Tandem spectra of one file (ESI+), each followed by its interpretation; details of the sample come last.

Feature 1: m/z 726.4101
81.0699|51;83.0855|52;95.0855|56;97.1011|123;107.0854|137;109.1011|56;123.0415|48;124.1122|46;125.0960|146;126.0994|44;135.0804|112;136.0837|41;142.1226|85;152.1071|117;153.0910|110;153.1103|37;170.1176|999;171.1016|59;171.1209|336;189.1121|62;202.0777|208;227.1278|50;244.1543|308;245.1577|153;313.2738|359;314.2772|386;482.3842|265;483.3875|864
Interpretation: By mass alone: 171.1016 C9H15O3+, 170.1176 C9H16NO2+, 153.0910 C9H13O2+, 152.1071 C9H14NO+, 142.1226 C8H16NO+, 135.0804 C9H11O+, 125.0960 C8H13O+, 109.1011 C8H13+, 107.0854 C8H11+, 97.1011 C7H13+, 95.0855 C7H11+, 83.0855 C6H11+, 81.0699 C6H9+. Observed at 10.0 min.

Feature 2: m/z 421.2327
69.0699|436 (C5H9+);81.0699|402 (C6H9+);83.0855|409 (C6H11+);95.0855|732 (C7H11+);97.0647|512 (C6H9O+);97.1011|204 (C7H13+);99.0440|342 (C5H7O2+);101.0596|230 (C5H9O2+);107.0854|399 (C8H11+);109.0647|267 (C7H9O+);109.1011|970 (C8H13+);111.0804|316 (C7H11O+);113.0597|268 (C6H9O2+);119.0855|227 (C9H11+);121.1011|460;123.0804|694;123.1167|529;125.0960|263 (C8H13O+);133.1011|234 (C10H13+);135.1168|283 (C10H15+);137.0961|315;137.1324|210 (C10H17+);146.9817|250 (C2H5NaO4P+);149.1325|210 (C11H17+);151.1480|204 (C11H19+);202.0777|593;321.1437|210 (C12H27NaO6P+ loss of C6H12O);421.2335|999 (C18H39NaO7P+ precursor)
Interpretation: Tentatively Tri(butoxyethyl)phosphate, CCCCOCCOP(=O)(OCCOCCCC)OCCOCCCC (C18H39O7P, [M+Na]+). Class: Organic phosphoric acids and derivatives. A better scan would help confirm this. Confidence 0.62. Observed at 10.0 min.
Chance of each structure for C18H39O7P [M+Na]+: Tri(butoxyethyl)phosphate, CCCCOCCOP(=O)(OCCOCCCC)OCCOCCCC: 0.65; other: 0.35

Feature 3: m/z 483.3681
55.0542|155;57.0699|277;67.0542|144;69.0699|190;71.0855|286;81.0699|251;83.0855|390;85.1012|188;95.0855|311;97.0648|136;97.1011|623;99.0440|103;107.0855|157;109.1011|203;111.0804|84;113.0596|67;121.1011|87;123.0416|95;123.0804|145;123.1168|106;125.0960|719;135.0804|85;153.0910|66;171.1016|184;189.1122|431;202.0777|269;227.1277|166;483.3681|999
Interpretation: Candidate ion formulas, none certain: C28H51O6+ 0.89. The first would be C28H50O6 as [M+H]+. If C28H51O6+: fragment formulas: 227.1277 C12H19O4+, 189.1122 C9H17O4+, 171.1016 C9H15O3+, 153.0910 C9H13O2+, 135.0804 C9H11O+, 125.0960 C8H13O+, 113.0596 C6H9O2+, 111.0804 C7H11O+, 109.1011 C8H13+, 107.0855 C8H11+, 99.0440 C5H7O2+, 97.1011 C7H13+, 97.0648 C6H9O+, 95.0855 C7H11+, 85.1012 C6H13+, 83.0855 C6H11+, 81.0699 C6H9+, 71.0855 C5H11+, 69.0699 C5H9+, 67.0542 C5H7+, 57.0699 C4H9+, 55.0542 C4H7+. Observed at 10.1 min.

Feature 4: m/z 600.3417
67.0542|163 (C5H7+);69.0699|216 (C5H9+);71.0855|73 (C5H11+);81.0699|274 (C6H9+);83.0855|242 (C6H11+);93.0699|105 (C7H9+);95.0855|351 (C7H11+);97.0648|176 (C6H9O+);97.1011|235 (C7H13+);99.0440|112 (C5H7O2+);107.0855|117 (C8H11+);109.1011|270 (C8H13+);111.0804|140 (C7H11O+);111.1168|89 (C8H15+);113.0597|83 (C6H9O2+);121.1011|390;123.0804|135;123.1167|149;135.1168|273 (C10H15+);149.1324|168 (C11H17+);151.1481|70 (C11H19+);202.0777|400;247.2420|465 (C18H31+);265.2526|999 (C18H33O+);283.2633|137 (C18H35O2+);339.2894|987 (C21H39O3+);357.2999|270 (C21H41O4+);565.3043|100 (C27H49O10S+ loss of H2O + NH3)
Interpretation: Tentatively the lipid SQMG 18:1 (C27H50O11S, [M+NH4]+). Confidence 0.57. Observed at 10.1 min.

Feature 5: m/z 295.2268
67.0542|206 (C5H7+);69.0699|255 (C5H9+);79.0542|141 (C6H7+);81.0335|145 (C5H5O+);81.0699|257 (C6H9+);83.0492|83 (C5H7O+);83.0855|140 (C6H11+);93.0699|258 (C7H9+);95.0491|230 (C6H7O+);95.0855|195 (C7H11+);97.1012|99 (C7H13+ loss of C11H18O3);105.0698|125 (C8H9+ loss of C10H22O3);107.0855|257 (C8H11+ loss of C10H20O3);109.1011|225 (C8H13+ loss of C10H18O3);119.0855|112 (C9H11+ loss of C9H20O3);121.1011|128;123.0804|84;125.0961|113 (C8H13O+ loss of C10H18O2);133.1012|195 (C10H13+ loss of C8H18O3);135.1168|103 (C10H15+ loss of C8H16O3);147.1168|160 (C11H15+ loss of C7H16O3);149.1325|168 (C11H17+ loss of C7H14O3);151.1117|485 (C10H15O+ loss of C8H16O2);161.1325|186 (C12H17+ loss of C6H14O3);202.0777|226;249.2212|93 (C17H29O+ loss of CH2O2);277.2162|999 (C18H29O2+ loss of H2O);295.2268|135 (C18H31O3+ precursor)
Interpretation: Tentatively the lipid FA 18:3;O (C18H30O3, [M+H]+). Confidence 0.56. Observed at 10.1 min.

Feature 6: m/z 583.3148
67.0542|103 (C5H7+);69.0699|202 (C5H9+);71.0855|78 (C5H11+);81.0699|267 (C6H9+);83.0855|268 (C6H11+);85.1012|73 (C6H13+);93.0698|79 (C7H9+);95.0855|332 (C7H11+);97.0648|73 (C6H9O+);97.1012|208 (C7H13+);107.0855|98 (C8H11+);109.1011|233 (C8H13+);111.1168|101 (C8H15+);121.1011|360;123.1168|118;135.1168|334 (C10H15+);149.1325|188 (C11H17+);151.1482|78 (C11H19+);163.1481|84 (C12H19+);165.1638|63 (C12H21+);177.1638|53 (C13H21+);202.0777|249;247.2421|558 (C18H31+);265.2526|999 (C18H33O+);283.2632|116 (C18H35O2+);339.2894|780 (C21H39O3+);357.3002|109 (C21H41O4+);539.2655|192
Interpretation: Tentatively the lipid SQMG 18:1 (C27H50O11S, [M+H]+). Confidence 0.56. Observed at 10.1 min.

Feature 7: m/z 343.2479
67.0542|254 (C5H7+);69.0699|300 (C5H9+);81.0699|678 (C6H9+);83.0855|306 (C6H11+);93.0699|179 (C7H9+);95.0855|999 (C7H11+);97.0648|336 (C6H9O+);97.1012|180 (C7H13+);99.0440|215 (C5H7O2+);101.0597|158 (C5H9O2+);107.0855|247 (C8H11+);109.0648|227 (C7H9O+);109.1011|772 (C8H13+);111.0804|171 (C7H11O+);113.0597|211 (C6H9O2+);119.0855|171 (C9H11+);121.1012|335;123.0416|169;123.0804|324;123.1168|443;125.0961|169 (C8H13O+);133.1012|221 (C10H13+);135.1168|283 (C10H15+);137.0961|209;149.1325|178 (C11H17+ loss of C8H18O5);202.0777|345;240.2322|432;255.1203|273
Interpretation: Ion C19H35O5+, likely [M+H]+ of C19H34O5; structure open. Confidence 0.85. Observed at 10.1 min.

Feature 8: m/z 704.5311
81.0699|58 (C6H9+);83.0855|34;95.0855|78 (C7H11+);97.0648|52 (C6H9O+);97.1012|33;99.0440|35;109.1011|55 (C8H13+);113.0597|25;121.1011|26;123.0804|40;123.1168|30;202.0777|53;244.2271|99 (C14H30NO2+);254.2843|32;266.2843|198 (C18H36N+);284.2949|236 (C18H38NO+);492.4776|90 (C32H62NO2+);510.4882|999 (C32H64NO3+ loss of C6H10O7);511.4916|39;528.4988|291 (C32H66NO4+ loss of C6H8O6);686.5203|42 (C38H72NO9+ loss of H2O)
Interpretation: [M+H]+ of C38H73NO10; a weak lead is Alpha-Galactouronosylceramide II, CCCCCCCCCCCCCCCC(O)C(COC1OC(C(=O)O)C(O)C(O)C1O)NC(=O)C(O)CCCCCCCCCCCC or something close to it. Class: Sphingolipids. Confidence 0.68. Observed at 10.1 min.
Chance of each structure for C38H73NO10 [M+H]+: Alpha-Galactouronosylceramide II, CCCCCCCCCCCCCCCC(O)C(COC1OC(C(=O)O)C(O)C(O)C1O)NC(=O)C(O)CCCCCCCCCCCC: 0.68; other: 0.32

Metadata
Source given for the study: environmental samples
This injection: material: algae extract 45% in marine DOM; extract: PPL solid-phase extraction; method: laboratory 19
Dataset: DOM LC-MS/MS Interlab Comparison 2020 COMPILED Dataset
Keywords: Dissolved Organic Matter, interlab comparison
